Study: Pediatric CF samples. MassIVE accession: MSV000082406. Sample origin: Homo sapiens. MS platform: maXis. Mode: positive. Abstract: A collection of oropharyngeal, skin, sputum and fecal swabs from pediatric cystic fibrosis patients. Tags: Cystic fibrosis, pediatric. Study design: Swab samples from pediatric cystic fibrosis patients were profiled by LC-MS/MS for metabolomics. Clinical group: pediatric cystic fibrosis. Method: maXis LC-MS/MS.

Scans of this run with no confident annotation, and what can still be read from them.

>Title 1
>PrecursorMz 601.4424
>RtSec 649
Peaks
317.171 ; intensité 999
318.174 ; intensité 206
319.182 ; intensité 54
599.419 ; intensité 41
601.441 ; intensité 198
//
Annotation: Tentative composition C37H61O6+. A better scan would help confirm this. Some main peaks are unassigned, so the spectrum may be mixed.

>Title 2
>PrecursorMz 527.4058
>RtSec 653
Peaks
243.134 ; intensité 999 "C14H20NaO2+"
244.137 ; intensité 143
525.303 ; intensité 48
525.430 ; intensité 90
527.404 ; intensité 519 "C32H56NaO4+ (precursor)"
//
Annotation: Tentative composition C32H56NaO4+. (p = 0.54)

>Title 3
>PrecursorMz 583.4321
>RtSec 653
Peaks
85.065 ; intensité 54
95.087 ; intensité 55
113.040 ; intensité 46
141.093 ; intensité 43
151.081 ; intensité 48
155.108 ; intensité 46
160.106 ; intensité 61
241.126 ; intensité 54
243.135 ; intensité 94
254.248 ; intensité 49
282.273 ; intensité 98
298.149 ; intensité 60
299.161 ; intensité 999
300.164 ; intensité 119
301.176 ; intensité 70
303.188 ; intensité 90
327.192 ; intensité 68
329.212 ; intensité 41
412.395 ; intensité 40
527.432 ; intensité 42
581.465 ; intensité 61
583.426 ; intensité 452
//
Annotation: Tentative composition C37H59O5+. A better scan would help confirm this. Some main peaks are unassigned, so the spectrum may be mixed.

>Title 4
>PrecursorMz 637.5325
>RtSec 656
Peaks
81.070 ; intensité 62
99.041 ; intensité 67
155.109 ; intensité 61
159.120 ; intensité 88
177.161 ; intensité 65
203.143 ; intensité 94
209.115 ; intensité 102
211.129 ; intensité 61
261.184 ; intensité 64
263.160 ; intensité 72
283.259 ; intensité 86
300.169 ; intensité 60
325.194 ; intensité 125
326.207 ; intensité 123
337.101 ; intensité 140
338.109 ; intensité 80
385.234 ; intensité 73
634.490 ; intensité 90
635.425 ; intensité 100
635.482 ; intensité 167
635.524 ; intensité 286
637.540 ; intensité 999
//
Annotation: Tentative composition C37H74NaO6+. Another ion of the same compound would help confirm this.

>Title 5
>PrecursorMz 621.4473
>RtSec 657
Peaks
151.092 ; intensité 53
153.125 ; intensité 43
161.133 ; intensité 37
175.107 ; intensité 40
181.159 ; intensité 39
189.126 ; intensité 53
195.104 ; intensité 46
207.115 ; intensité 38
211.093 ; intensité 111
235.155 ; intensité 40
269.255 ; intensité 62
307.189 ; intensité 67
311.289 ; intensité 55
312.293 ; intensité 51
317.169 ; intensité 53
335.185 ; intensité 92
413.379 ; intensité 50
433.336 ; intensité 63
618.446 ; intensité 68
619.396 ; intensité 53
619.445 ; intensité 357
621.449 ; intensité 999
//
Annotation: Tentative composition C38H62NaO5+. Another ion of the same compound would help confirm this.

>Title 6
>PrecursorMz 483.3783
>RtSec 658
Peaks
95.049 ; intensité 87 "C6H7O+"
99.044 ; intensité 84 "C5H7O2+"
125.092 ; intensité 45
125.131 ; intensité 57
133.089 ; intensité 78
145.102 ; intensité 55
151.108 ; intensité 75 "C5H15N2O3+"
163.143 ; intensité 70 "C7H19N2O2+"
176.078 ; intensité 74
177.126 ; intensité 60
227.138 ; intensité 999 "C11H19N2O3+"
228.151 ; intensité 59
229.143 ; intensité 46
249.145 ; intensité 57 "C10H21N2O5+"
298.279 ; intensité 64
337.103 ; intensité 61
394.449 ; intensité 85
445.512 ; intensité 51
481.258 ; intensité 64
483.375 ; intensité 194 "C27H51N2O5+ (precursor)"
//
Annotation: Tentative composition C27H51N2O5+. (p = 0.53).
Candidates, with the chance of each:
CC(CCC(=O)NCCCO)C1CCC2C3C(O)CC4CC(O)CCC4(C)C3CC(O)C12C as [M+NH4]+: 0.35
6-(hexadecanoylamino)-2-(4-oxopentanoylamino)hexanoic acid, CCCCCCCCCCCCCCCC(=O)NCCCCC(NC(=O)CCC(C)=O)C(=O)O as [M+H]+: 0.06
COCCNC(=O)CCC(C)C1CCC2C3C(O)CC4CC(O)CCC4(C)C3CC(O)C12C as [M+NH4]+: 0.05
none of these: 0.54

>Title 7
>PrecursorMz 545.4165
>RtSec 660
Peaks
85.099 ; intensité 66
101.050 ; intensité 44
197.079 ; intensité 43
233.115 ; intensité 999 "C12H18NaO3+"
234.117 ; intensité 236
235.121 ; intensité 59
251.124 ; intensité 52 "C12H20NaO4+"
259.131 ; intensité 54
261.146 ; intensité 420 "C14H22NaO3+"
262.146 ; intensité 55
283.243 ; intensité 48
543.396 ; intensité 49
543.439 ; intensité 40
545.414 ; intensité 432 "C32H58NaO5+ (precursor)"
//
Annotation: C32H58NaO5+; most likely C32H58O5 as [M+Na]+. No structure assigned. A better scan would help confirm this. (p = 0.76)

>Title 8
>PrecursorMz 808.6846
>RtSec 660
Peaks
283.262 ; intensité 999 "C18H35O2+"
284.266 ; intensité 256
307.260 ; intensité 273
308.269 ; intensité 106
323.258 ; intensité 49 "C20H35O3+"
327.288 ; intensité 42 "C20H39O3+"
365.137 ; intensité 41
806.671 ; intensité 56
808.688 ; intensité 130 "C45H94NO10+ (precursor)"
//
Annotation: [M+NH4]+ of C45H90O10; probably CCCCCCCCCCCCCCCC(=O)OCCOCCOCCOCCOCCOCCOCCOCCOCCCCCCCCCCCCC or a near isomer. (p = 0.71).
Candidates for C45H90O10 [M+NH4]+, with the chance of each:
CCCCCCCCCCCCCCCC(=O)OCCOCCOCCOCCOCCOCCOCCOCCOCCCCCCCCCCCCC: 0.71
none of these: 0.29

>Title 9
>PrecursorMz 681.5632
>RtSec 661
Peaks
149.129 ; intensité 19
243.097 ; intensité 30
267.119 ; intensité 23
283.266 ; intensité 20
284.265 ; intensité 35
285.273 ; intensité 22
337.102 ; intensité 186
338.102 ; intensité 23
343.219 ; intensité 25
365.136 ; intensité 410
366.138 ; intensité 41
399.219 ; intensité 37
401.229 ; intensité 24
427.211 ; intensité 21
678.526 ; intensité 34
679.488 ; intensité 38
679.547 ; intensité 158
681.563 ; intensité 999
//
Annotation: Tentative composition C41H77O7+. Another ion of the same compound would help confirm this.

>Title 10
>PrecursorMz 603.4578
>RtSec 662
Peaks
115.076 ; intensité 42
283.260 ; intensité 41
317.173 ; intensité 352
318.177 ; intensité 49
319.188 ; intensité 999 "C17H28NaO4+"
320.188 ; intensité 107
389.246 ; intensité 57
412.368 ; intensité 56
447.298 ; intensité 115
505.337 ; intensité 68
563.380 ; intensité 96
601.440 ; intensité 190
603.456 ; intensité 362 "C35H64NaO6+ (precursor)"
//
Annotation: Tentative composition C35H64NaO6+. (p = 0.60).
Candidates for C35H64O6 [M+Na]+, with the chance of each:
Giganin, CCCCCCCCCCCCCCC(O)C(O)CCC=CCCC(O)CCCCCC(O)CC1=CC(C)OC1=O: 0.10
Murisolin, CCCCCCCCCCCCC(O)C1CCC(C(O)CCCCCCCCCCC(O)CC2=CC(C)OC2=O)O1: 0.05
CCCCCCCCCCCCCCC(O)C1CC(O)C(CCCCCCCCCC(O)CC2=CC(C)OC2=O)O1: 0.04
Corossoline, CCCCCCCCCCCCC(O)C1CCC(C(O)CCCCC(O)CCCCCCCC2=CC(C)OC2=O)O1: 0.04
Longifolicin, CCCCCCCCCCCCCCC(O)C1CCC(C(O)CCC(O)CCCCCCCC2=CC(C)OC2=O)O1: 0.03
none of these: 0.74

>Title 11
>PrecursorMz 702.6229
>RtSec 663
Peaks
133.086 ; intensité 49
309.277 ; intensité 999 "C20H37O2+"
310.281 ; intensité 173
311.290 ; intensité 180
349.198 ; intensité 42
365.134 ; intensité 40
387.247 ; intensité 60
417.227 ; intensité 64
//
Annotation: Tentative composition C41H84NO7+. (p = 0.55)

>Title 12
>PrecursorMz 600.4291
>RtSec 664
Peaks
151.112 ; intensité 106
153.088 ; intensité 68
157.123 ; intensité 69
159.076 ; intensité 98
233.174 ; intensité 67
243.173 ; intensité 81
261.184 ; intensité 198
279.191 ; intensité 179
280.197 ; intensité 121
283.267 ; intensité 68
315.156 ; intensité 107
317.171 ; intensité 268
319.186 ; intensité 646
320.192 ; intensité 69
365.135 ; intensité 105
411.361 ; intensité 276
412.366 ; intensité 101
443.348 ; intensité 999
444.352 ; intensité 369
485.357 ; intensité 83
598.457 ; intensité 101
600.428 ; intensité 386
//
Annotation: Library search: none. No confident formula. By mass alone: 159.076 C6H11N2O3+, 151.112 C10H15O+.

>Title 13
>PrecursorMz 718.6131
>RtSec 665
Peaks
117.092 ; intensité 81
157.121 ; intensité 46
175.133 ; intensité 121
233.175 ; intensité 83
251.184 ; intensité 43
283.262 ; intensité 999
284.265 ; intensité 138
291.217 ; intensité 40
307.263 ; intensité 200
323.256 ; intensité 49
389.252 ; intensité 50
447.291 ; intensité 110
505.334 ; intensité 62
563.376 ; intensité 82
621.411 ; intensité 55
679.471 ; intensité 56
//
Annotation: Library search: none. Tentative formulas, best first: C41H84NO8+ 0.18.

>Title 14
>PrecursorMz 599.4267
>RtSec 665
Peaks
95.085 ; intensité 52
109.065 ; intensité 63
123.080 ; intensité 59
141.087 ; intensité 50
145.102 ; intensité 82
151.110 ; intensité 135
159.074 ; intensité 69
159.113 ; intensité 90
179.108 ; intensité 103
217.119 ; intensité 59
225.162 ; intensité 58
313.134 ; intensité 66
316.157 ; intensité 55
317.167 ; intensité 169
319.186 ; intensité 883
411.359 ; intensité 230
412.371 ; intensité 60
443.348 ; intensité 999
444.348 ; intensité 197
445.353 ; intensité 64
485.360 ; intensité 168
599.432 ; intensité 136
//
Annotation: Tentative composition C37H59O6+. A better scan would help confirm this.

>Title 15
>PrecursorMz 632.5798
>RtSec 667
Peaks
109.091 ; intensité 41
135.118 ; intensité 42
203.147 ; intensité 42
233.075 ; intensité 185
234.073 ; intensité 42
283.263 ; intensité 999 "C18H35O2+"
284.259 ; intensité 126
307.260 ; intensité 200
317.177 ; intensité 69
319.189 ; intensité 57
319.232 ; intensité 46
345.199 ; intensité 86
347.219 ; intensité 88
355.283 ; intensité 54
373.231 ; intensité 85
398.380 ; intensité 43
409.764 ; intensité 40
629.466 ; intensité 145
630.449 ; intensité 107
630.476 ; intensité 105
//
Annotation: Tentatively CCCCCCCCCCCCCCCC(=O)OCCOCCOCCOCCOCCCCCCCCCCCCC or a related isomer (C37H74O6, [M+NH4]+). Class: Fatty Acyls. A better scan would help confirm this. (p = 0.51).
Candidates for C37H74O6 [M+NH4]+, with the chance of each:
CCCCCCCCCCCCCCCC(=O)OCCOCCOCCOCCOCCCCCCCCCCCCC: 0.36
none of these: 0.64
